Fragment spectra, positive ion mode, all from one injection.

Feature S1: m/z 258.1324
strong (>30%): 155.0680 [C6H12NaO3+] 171.0630 [C6H12NaO4+ loss of C4H9NO] 258.1320 [C10H21NNaO5+ (precursor)]
medium (5-30%): 104.1077 [C5H14NO+] 172.0666 191.0409
weak (<5%): 73.0657 88.0403 98.9849 101.0602 141.0664 156.0715 173.0220 183.0485 189.9566 198.9747 234.9186
Assignment: Tentative composition C10H21NNaO5+. Observed at 84 s.

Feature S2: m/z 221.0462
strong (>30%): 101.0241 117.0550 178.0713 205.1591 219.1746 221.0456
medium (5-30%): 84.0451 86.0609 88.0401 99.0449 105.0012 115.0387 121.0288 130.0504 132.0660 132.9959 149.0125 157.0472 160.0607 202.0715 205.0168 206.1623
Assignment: By mass alone: 115.0387 C5H7O3+, 101.0241 C4H5O3+, 99.0449 C5H7O2+, 88.0401 C3H6NO2+, 86.0609 C4H8NO+, 84.0451 C4H6NO+. Formula: undetermined. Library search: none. Observed at 87 s.

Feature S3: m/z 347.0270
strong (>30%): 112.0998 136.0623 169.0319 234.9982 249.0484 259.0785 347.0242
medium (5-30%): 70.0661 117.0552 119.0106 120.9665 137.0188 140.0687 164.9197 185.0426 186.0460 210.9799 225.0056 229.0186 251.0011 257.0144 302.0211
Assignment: By mass alone: 117.0552 C5H9O3+, 70.0661 C4H8N+. Formula: undetermined. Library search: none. Observed at 86 s.

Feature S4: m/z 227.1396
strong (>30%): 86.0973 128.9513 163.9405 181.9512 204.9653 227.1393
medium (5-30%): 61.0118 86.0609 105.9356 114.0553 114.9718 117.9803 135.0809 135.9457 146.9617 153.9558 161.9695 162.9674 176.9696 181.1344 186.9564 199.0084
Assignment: By mass alone: 114.0553 C5H8NO2+, 86.0973 C5H12N+, 86.0609 C4H8NO+. Possible markers: 86.0973 (leucine or isoleucine immonium). Formula: undetermined. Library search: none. Observed at 35 s.

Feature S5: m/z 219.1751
strong (>30%): 219.1746 [C15H23O+ (precursor)]
medium (5-30%): 205.1591 [C14H21O+ loss of CH2]
weak (<5%): 61.0116 73.0658 [C4H9O+] 101.0605 119.0856 121.0290 121.0651 134.9565 150.9511 152.9672 168.9618 172.9547 176.9719 178.9470 194.9440 196.9395 196.9574 203.1436 [C14H19O+ loss of CH4] 204.1467 204.9650 206.1624
Assignment: Tentative composition C15H23O+. Observed at 22 s.

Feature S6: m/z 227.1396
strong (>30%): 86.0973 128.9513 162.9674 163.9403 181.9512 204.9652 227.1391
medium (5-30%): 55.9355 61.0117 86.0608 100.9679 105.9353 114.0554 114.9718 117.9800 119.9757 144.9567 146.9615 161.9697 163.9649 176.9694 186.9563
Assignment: By mass alone: 114.0554 C5H8NO2+, 86.0973 C5H12N+, 86.0608 C4H8NO+. Possible markers: 86.0973 (leucine or isoleucine immonium). Formula: undetermined. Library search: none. Observed at 68 s.

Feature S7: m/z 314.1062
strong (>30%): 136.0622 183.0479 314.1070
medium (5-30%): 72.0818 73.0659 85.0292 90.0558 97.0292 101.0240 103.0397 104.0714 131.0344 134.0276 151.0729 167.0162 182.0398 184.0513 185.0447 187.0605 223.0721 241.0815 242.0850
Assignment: Tentative composition C10H20NO10+. A better scan would help confirm this. Observed at 89 s.

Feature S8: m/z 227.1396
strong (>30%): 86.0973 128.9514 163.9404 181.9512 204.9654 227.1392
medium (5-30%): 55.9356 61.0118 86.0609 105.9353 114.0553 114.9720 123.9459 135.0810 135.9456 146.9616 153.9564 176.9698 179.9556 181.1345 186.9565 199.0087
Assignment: By mass alone: 114.0553 C5H8NO2+, 86.0973 C5H12N+, 86.0609 C4H8NO+. Possible markers: 86.0973 (leucine or isoleucine immonium). Formula: undetermined. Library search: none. Observed at 14 s.

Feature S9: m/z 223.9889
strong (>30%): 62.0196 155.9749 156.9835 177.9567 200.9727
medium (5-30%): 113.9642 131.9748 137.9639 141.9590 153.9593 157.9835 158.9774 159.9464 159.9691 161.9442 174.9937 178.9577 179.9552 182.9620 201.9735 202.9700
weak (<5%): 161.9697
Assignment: Reads as inorganic or metal-containing ion. Observed at 1 s.

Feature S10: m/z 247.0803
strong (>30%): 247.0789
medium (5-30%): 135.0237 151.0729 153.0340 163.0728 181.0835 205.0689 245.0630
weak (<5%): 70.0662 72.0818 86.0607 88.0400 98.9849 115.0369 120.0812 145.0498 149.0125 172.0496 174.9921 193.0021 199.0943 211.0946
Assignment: Neutral losses: C2H5NO2 to 172.0496. By mass alone: 88.0400 C3H6NO2+, 86.0607 C4H8NO+, 72.0818 C4H10N+, 70.0662 C4H8N+. Possible markers: 70.0662 (proline immonium). Formula: undetermined. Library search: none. Observed at 86 s.

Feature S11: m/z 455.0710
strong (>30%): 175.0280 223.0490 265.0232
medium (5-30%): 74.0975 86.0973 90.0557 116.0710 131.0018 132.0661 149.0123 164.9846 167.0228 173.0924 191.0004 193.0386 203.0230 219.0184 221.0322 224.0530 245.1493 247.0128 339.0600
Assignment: By mass alone: 173.0924 C7H13N2O3+, 132.0661 C5H10NO3+, 116.0710 C5H10NO2+, 90.0557 C3H8NO2+, 86.0973 C5H12N+, 74.0975 C4H12N+. Possible markers: 86.0973 (leucine or isoleucine immonium). Formula: undetermined. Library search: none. Observed at 92 s.

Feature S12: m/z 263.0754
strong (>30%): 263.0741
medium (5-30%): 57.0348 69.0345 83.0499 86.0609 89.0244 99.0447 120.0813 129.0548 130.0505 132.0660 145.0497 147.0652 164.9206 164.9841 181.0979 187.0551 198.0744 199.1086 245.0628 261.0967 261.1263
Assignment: By mass alone: 132.0660 C5H10NO3+, 130.0505 C5H8NO3+, 99.0447 C5H7O2+, 89.0244 C3H5O3+, 86.0609 C4H8NO+, 83.0499 C5H7O+, 69.0345 C4H5O+, 57.0348 C3H5O+. Formula: undetermined. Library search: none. Observed at 86 s.

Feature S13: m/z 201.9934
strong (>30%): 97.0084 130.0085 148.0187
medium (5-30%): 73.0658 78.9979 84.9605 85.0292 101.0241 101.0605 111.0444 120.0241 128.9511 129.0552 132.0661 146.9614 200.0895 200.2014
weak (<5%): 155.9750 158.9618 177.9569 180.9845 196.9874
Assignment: Formula: undetermined. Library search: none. Observed at 83 s.

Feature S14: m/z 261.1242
strong (>30%): 86.0609 [C4H8NO+] 120.0813 [C8H10N+] 261.1235 [C14H17N2O3+ (precursor)]
medium (5-30%): 70.0660 [C4H8N+] 73.0657 [C4H9O+] 114.0556 [C5H8NO2+] 121.0843 134.0971 [C9H12N+] 136.0759 [C8H10NO+] 149.0233 [C8H5O3+] 170.0679 170.9765 171.0645 180.1015 [C10H14NO2+ loss of C4H3NO] 189.0756 193.9702 193.9925 204.1386 215.1177 [C13H15N2O+ loss of CH2O2] 218.9423 233.1268 243.1214
Assignment: [M+H]+ of C14H16N2O3; a weak lead is cyclo(Phe-4-Hyp), O=C1C(Cc2ccccc2)N=C(O)C2CC(O)CN12 or something close to it. Class: Carboxylic acids and derivatives. Observed at 54 s.
Ranked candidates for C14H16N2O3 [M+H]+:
cyclo(Phe-4-Hyp), O=C1C(Cc2ccccc2)N=C(O)C2CC(O)CN12 0.18
cyclo(-L-Phe-D-6-Hyp), O=C1C(Cc2ccccc2)N=C(O)C2(O)CCCN12 0.07
other 0.75

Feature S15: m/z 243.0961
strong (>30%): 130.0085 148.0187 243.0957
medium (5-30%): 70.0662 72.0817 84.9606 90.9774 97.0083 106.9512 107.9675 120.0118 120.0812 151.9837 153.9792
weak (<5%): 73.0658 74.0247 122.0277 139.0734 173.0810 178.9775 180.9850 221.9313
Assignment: By mass alone: 74.0247 C2H4NO2+, 72.0817 C4H10N+, 70.0662 C4H8N+. Possible markers: 70.0662 (proline immonium). Formula: undetermined. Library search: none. Observed at 83 s.

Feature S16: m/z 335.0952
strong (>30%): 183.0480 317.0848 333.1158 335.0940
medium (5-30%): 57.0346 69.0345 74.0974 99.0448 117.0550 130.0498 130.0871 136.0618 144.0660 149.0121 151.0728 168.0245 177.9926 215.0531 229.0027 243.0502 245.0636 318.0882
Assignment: Ion C11H20NaO10+, likely [M+Na]+ of C11H20O10; structure open. Observed at 89 s.

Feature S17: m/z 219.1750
strong (>30%): 205.1592 [C14H21O+ loss of CH2] 219.1747 [C15H23O+ (precursor)]
medium (5-30%): 121.0290
weak (<5%): 61.0117 73.0659 [C4H9O+] 99.0446 101.0241 101.0606 121.0652 [C8H9O+ loss of C7H14] 134.9565 150.9512 152.9668 153.9982 168.9619 172.9536 176.9718 178.9464 194.9441 196.9572 203.1437 [C14H19O+ loss of CH4] 204.9654 206.1626
Assignment: Tentative composition C15H23O+. Observed at 75 s.

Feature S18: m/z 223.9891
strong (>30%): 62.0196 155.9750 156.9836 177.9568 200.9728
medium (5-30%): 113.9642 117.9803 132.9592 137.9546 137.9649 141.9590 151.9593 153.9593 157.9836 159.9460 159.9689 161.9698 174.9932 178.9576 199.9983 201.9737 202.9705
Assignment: Reads as inorganic or metal-containing ion. Observed at 76 s.

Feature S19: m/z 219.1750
strong (>30%): 205.1591 [C14H21O+ loss of CH2] 219.1746 [C15H23O+ (precursor)]
weak (<5%): 73.0659 [C4H9O+] 99.0449 101.0604 119.0860 121.0289 121.0653 134.9563 150.9515 152.9667 153.9977 154.9417 168.9618 172.9540 178.9467 194.9441 195.9440 196.9572 203.1432 [C14H19O+ loss of CH4] 204.9654 206.1624
Assignment: Tentative composition C15H23O+. Observed at 54 s.

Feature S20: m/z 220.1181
strong (>30%): 86.0608 [C4H8NO+] 117.0550 [C5H9O3+] 132.0659 [C5H10NO3+ loss of C4H8O2] 178.0713 [C6H12NO5+ loss of C3H6]
medium (5-30%): 57.0346 [C3H5O+] 61.0118 74.0610 [C3H8NO+] 84.0452 [C4H6NO+] 88.0401 [C3H6NO2+] 101.0240 [C4H5O3+] 102.0557 [C4H8NO2+] 114.0554 [C5H8NO2+] 115.0394 [C5H7O3+] 118.0583 130.0503 [C5H8NO3+ loss of C4H10O2] 148.0605 [C5H10NO4+ loss of C4H8O] 159.0068 160.0605 [C6H10NO4+ loss of C3H8O] 174.0762 [C7H12NO4+ loss of C2H6O] 202.0712 205.1590 220.1173 [C9H18NO5+ (precursor)]
Assignment: Ion C9H18NO5+, likely [M+H]+ of C9H17NO5; structure open. Observed at 91 s.

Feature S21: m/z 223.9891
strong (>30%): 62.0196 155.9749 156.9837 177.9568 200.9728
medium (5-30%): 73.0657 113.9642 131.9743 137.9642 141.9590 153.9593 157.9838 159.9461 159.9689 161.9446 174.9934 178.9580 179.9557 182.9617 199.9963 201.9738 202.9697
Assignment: Reads as inorganic or metal-containing ion. Observed at 23 s.

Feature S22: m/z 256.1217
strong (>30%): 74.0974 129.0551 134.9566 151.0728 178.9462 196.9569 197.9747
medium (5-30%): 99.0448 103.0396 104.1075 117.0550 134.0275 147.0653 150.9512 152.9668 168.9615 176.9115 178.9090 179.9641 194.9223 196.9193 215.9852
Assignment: By mass alone: 104.1075 C5H14NO+, 74.0974 C4H12N+. Formula: undetermined. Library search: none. Observed at 91 s.

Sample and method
Organism or sample type: Fusarium fujikuroi
MS platform: Q Exactive
Treatment: conditioned medium of R. solanacearum ΔrmyA mutant (no ralsolamycin)
Medium: high-nitrogen ICI medium (60 mM NH4NO3)
Material: culture extract
Study: Fusarium
Tags: Co-Culture 10% ICI 100% ICI
MassIVE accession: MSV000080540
